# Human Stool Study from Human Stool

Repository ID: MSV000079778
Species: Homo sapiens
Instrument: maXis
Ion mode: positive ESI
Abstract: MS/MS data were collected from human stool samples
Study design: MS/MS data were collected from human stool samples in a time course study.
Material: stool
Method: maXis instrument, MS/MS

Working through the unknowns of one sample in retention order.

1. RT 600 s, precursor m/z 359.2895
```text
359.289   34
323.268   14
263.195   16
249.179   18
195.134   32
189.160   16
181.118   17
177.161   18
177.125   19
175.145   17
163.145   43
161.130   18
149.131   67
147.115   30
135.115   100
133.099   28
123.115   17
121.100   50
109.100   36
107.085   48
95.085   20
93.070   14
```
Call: Ion formula probably C24H39O2+. A better scan would help confirm this. Some main peaks are unassigned, so the spectrum may be mixed.

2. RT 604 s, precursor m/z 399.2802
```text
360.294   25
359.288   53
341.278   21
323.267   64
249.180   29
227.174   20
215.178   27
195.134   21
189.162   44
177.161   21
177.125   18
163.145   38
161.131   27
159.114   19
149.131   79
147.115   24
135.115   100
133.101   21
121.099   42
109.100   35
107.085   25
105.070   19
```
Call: No formula scored well. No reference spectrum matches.

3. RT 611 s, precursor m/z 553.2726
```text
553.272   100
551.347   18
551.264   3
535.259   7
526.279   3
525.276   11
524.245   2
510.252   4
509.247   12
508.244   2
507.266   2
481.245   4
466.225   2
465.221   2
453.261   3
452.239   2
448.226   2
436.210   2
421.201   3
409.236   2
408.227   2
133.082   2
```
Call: Mass differences fit H2O to 535.259, CO to 525.276. No formula scored well. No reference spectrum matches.

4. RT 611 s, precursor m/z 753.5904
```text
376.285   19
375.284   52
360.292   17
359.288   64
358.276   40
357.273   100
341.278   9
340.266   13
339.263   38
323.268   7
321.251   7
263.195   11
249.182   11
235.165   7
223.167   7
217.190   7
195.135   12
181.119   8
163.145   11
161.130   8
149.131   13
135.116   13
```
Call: Ion formula probably C48H79O6+. The selected precursor is its M+2 isotope peak.

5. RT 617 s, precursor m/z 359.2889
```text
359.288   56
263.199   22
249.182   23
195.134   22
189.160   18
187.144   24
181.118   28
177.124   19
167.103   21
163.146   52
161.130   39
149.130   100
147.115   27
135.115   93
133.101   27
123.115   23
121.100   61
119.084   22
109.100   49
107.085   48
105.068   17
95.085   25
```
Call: Ion formula probably C24H37O2+. The selected precursor is its M+2 isotope peak.

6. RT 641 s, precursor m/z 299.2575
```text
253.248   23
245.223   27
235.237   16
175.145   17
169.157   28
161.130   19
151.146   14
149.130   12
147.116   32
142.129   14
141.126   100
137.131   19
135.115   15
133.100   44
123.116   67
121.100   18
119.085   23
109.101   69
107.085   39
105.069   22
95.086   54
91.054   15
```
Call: Ion formula probably C18H35O3+. Class: Fatty Acyls. Estimated probability 0.90.
Fragment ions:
  m/z 169.157 C11H21O+
  m/z 151.146 C11H19+
  m/z 147.116 C11H15+
  m/z 141.126 C9H17O+
  m/z 137.131 C10H17+
  m/z 133.100 C10H13+
  m/z 123.116 C9H15+
  m/z 121.100 C9H13+
  m/z 119.085 C9H11+
  m/z 109.101 C8H13+
  m/z 107.085 C8H11+
  m/z 105.069 C8H9+
  m/z 95.086 C7H11+
  m/z 91.054 C7H7+

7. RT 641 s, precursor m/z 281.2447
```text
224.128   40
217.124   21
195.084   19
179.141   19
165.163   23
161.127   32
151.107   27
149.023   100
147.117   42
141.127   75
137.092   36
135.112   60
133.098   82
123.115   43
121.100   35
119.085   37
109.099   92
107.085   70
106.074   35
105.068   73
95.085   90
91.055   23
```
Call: Composition C18H33O2+; not identified further. A better scan would help confirm this. Some main peaks are unassigned, so the spectrum may be mixed.

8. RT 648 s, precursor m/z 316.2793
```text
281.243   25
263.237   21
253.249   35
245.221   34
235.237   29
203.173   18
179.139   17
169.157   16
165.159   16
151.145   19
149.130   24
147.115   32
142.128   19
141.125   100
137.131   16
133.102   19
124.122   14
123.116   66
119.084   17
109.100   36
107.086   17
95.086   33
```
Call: Mass differences fit H2O + NH3 to 281.243. Low-mass fragments fit 95.086 C7H11+. No formula scored well. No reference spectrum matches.

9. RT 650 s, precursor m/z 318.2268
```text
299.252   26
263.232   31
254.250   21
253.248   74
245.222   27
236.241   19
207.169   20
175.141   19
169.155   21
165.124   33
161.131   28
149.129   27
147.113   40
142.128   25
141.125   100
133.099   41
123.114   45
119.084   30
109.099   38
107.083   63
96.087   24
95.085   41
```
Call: No formula scored well. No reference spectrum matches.

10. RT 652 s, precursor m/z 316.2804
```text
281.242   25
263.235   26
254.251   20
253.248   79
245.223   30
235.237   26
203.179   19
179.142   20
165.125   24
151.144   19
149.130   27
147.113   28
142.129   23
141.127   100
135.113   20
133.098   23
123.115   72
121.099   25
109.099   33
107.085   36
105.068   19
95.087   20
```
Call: Ion formula probably C18H38NO3+. A better scan would help confirm this. Some main peaks are unassigned, so the spectrum may be mixed.

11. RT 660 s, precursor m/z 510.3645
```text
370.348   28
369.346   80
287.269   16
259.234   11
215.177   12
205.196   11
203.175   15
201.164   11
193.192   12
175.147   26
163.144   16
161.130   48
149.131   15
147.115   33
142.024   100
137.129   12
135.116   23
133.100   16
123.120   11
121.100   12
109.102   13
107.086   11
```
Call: Ion formula probably C29H53NO4P+. A better scan would help confirm this.

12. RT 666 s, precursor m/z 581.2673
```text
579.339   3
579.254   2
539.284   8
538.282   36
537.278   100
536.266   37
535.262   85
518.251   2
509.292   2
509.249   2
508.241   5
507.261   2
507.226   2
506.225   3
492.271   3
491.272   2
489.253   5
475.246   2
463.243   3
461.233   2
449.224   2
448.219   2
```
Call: Likely formula C34H36N4O5 ([M+H]+, ion C34H37N4O5+).

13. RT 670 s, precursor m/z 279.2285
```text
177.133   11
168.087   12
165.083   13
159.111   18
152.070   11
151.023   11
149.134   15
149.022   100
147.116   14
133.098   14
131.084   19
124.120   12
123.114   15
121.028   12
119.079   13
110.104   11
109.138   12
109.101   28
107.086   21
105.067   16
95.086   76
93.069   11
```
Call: Ion formula probably C18H31O2+. A better scan would help confirm this. Some main peaks are unassigned, so the spectrum may be mixed.

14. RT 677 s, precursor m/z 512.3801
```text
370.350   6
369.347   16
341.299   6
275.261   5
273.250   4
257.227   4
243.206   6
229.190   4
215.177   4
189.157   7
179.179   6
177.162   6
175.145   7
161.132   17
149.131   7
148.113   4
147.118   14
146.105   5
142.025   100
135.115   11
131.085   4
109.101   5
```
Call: Ion formula probably C29H55NO4P+. A better scan would help confirm this. Estimated probability 0.90.
Fragment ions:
  m/z 257.227 C19H29+
  m/z 179.179 C13H23+
  m/z 177.162 C13H21+
  m/z 161.132 C12H17+
  m/z 149.131 C11H17+
  m/z 147.118 C11H15+
  m/z 131.085 C10H11+
  m/z 109.101 C8H13+

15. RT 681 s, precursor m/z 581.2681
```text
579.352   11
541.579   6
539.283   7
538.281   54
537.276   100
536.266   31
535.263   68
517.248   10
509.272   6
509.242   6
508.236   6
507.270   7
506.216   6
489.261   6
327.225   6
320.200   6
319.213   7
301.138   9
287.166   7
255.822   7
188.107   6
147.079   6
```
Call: Ion formula probably C34H37N4O5+. A better scan would help confirm this.

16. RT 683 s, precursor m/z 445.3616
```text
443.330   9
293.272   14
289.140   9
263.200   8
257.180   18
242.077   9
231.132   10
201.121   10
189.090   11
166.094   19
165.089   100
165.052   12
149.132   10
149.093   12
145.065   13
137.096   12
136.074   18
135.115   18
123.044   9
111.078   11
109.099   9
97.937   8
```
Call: Composition C29H49O3+; not identified further. A better scan would help confirm this. Some main peaks are unassigned, so the spectrum may be mixed.

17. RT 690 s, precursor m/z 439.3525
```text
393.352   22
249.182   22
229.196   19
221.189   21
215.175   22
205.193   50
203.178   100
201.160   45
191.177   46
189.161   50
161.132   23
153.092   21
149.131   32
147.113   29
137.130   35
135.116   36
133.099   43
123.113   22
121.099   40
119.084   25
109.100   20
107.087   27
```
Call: Likely formula C30H48O3 ([M+H-H2O]+, ion C30H47O2+). Class: Prenol lipids. A better scan would help confirm this. Estimated probability 0.87.
Ranked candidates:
  Oleanolic acid, CC1(C)CCC2(C(=O)O)CCC3(C)C(=CCC4C5(C)CCC(O)C(C)(C)C5CCC43C)C2C1 as [M+H-H2O]+ (19%)
  Katonic acid, CC1(C(=O)O)CCC2(C)CCC3(C)C(=CCC4C5(C)CCC(O)C(C)(C)C5CCC43C)C2C1 as [M+H-H2O]+ (10%)
  Betulinic Acid, C=C(C)C1CCC2(C(=O)O)CCC3(C)C(CCC4C5(C)CCC(O)C(C)(C)C5CCC43C)C12 as [M+H-H2O]+ (7%)
  Ursolic acid, CC1CCC2(C(=O)O)CCC3(C)C(=CCC4C5(C)CCC(O)C(C)(C)C5CCC43C)C2C1C as [M+H-H2O]+ (7%)
  CC1(C)CCC2(C(=O)O)CCC3(C)C(=CCC4C5(C)CC=CC(C)(C)C5CCC43C)C2C1 as [M+H]+ (7%)
  other (50%)
Fragment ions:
  m/z 393.352 C29H45+ (CH2O2 lost)
  m/z 229.196 C17H25+
  m/z 221.189 C15H25O+
  m/z 205.193 C15H25+
  m/z 203.178 C15H23+
  m/z 161.132 C12H17+
  m/z 153.092 C9H13O2+
  m/z 149.131 C11H17+
  m/z 135.116 C10H15+
  m/z 119.084 C9H11+
  m/z 109.100 C8H13+
  m/z 107.087 C8H11+

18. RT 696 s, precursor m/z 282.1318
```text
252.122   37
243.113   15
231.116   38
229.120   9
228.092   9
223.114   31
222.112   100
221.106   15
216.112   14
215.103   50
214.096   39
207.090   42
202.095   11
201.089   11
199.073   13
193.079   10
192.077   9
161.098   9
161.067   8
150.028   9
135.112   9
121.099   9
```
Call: Mass differences fit CH2O to 252.122, C2H4O2 to 222.112. No formula scored well. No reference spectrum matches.

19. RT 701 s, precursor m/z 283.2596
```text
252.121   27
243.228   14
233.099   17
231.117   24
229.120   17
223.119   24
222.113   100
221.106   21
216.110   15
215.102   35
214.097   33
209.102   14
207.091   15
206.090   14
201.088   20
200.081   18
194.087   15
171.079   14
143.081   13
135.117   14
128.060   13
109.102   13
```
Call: Ion formula probably C18H35O2+. A better scan would help confirm this. Some main peaks are unassigned, so the spectrum may be mixed.

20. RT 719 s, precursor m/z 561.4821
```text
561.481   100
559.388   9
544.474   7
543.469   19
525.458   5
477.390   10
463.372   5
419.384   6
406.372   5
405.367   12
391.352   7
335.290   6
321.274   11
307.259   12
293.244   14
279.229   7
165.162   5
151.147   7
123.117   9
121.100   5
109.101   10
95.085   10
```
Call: Ion formula probably C36H65O4+. A better scan would help confirm this. Estimated probability 0.82.
Fragment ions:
  m/z 561.481 C36H65O4+ precursor
  m/z 477.390 C30H53O4+ (C6H12 lost)
  m/z 419.384 C28H51O2+
  m/z 293.244 C19H33O2+
  m/z 279.229 C18H31O2+
  m/z 165.162 C12H21+
  m/z 151.147 C11H19+
  m/z 123.117 C9H15+
  m/z 121.100 C9H13+
  m/z 109.101 C8H13+
  m/z 95.085 C7H11+

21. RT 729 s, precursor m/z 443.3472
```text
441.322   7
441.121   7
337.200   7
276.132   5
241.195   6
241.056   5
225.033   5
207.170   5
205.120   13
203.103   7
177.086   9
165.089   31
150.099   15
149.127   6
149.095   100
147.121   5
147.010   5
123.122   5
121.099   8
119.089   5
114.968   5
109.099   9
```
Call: Ion formula probably C29H47O3+. A better scan would help confirm this. Estimated probability 0.90.
Fragment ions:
  m/z 241.195 C18H25+
  m/z 205.120 C13H17O2+
  m/z 149.095 C10H13O+
  m/z 109.099 C8H13+

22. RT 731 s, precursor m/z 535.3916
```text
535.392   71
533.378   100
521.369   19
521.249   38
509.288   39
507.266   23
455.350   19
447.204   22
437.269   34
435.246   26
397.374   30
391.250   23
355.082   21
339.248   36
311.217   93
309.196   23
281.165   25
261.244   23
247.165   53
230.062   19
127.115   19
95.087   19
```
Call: Low-mass fragments fit 95.087 C7H11+. No formula scored well. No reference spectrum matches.
